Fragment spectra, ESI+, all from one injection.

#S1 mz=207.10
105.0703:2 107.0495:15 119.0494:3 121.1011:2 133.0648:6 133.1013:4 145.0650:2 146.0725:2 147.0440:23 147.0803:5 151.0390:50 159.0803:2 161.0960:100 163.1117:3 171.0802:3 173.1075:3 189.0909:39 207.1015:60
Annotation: Small ions: 133.0648 C9H9O+, 107.0495 C7H7O+. RT = 19 s

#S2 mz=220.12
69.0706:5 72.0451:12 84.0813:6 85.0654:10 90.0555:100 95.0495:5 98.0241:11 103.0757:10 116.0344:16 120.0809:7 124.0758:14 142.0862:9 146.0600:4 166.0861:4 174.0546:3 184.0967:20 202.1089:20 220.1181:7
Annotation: Small ions: 116.0344 C4H6NO3+, 103.0757 C5H11O2+, 90.0555 C3H8NO2+, 85.0654 C5H9O+, 84.0813 C5H10N+, 72.0451 C3H6NO+. RT = 23 s

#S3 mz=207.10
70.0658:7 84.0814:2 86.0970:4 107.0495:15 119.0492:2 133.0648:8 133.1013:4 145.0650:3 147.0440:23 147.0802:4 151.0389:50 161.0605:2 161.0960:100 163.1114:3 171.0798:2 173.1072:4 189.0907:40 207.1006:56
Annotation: Small ions: 107.0495 C7H7O+, 70.0658 C4H8N+. RT = 23 s

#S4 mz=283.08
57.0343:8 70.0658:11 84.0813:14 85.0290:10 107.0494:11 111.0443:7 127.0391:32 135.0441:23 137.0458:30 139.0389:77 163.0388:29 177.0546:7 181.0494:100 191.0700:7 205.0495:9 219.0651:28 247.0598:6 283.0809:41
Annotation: Small ions: 127.0391 C6H7O3+, 111.0443 C6H7O2+, 107.0494 C7H7O+, 85.0290 C4H5O2+, 70.0658 C4H8N+. RT = 24 s

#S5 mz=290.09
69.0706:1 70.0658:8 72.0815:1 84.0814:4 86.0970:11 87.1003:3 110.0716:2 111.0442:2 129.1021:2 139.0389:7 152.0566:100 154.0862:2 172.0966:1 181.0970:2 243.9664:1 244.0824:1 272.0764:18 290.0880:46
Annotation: Small ions: 86.0970 C5H12N+, 70.0658 C4H8N+. RT = 26 s

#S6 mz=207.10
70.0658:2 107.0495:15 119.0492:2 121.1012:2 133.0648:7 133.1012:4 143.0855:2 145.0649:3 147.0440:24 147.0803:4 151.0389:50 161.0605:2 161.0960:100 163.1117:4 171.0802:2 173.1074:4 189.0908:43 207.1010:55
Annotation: Small ions: 107.0495 C7H7O+. RT = 27 s

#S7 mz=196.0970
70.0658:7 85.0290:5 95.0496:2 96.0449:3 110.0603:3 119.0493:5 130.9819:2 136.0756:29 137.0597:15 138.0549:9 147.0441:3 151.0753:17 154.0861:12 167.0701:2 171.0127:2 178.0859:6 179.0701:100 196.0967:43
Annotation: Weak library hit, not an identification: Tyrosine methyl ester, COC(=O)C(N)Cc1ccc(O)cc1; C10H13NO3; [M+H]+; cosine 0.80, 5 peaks. Small ions: 70.0658 C4H8N+. RT = 27 s

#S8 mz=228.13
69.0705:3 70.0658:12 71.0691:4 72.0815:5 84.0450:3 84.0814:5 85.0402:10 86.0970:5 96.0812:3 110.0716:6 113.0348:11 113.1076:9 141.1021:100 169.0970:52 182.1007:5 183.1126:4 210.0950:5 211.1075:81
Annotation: Small ions: 110.0716 C5H8N3+. RT = 27 s

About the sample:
Organism: Penicillium sp.
MS platform: Q-Exactive Plus
Study design: Penicillium sp. was grown on potato dextrose broth that had been depleted by solid-phase extraction, over successive generations. The design probes how depleted medium affects metabolite production.
Preparation in this study: Q-Exactive Plus, data-dependent MS2, positive mode.
Method: Q-Exactive Plus, ddMS2, positive mode
Medium: potato dextrose broth, SPE-depleted
Dataset: Penicillium sp SPE DepletedMedia
MassIVE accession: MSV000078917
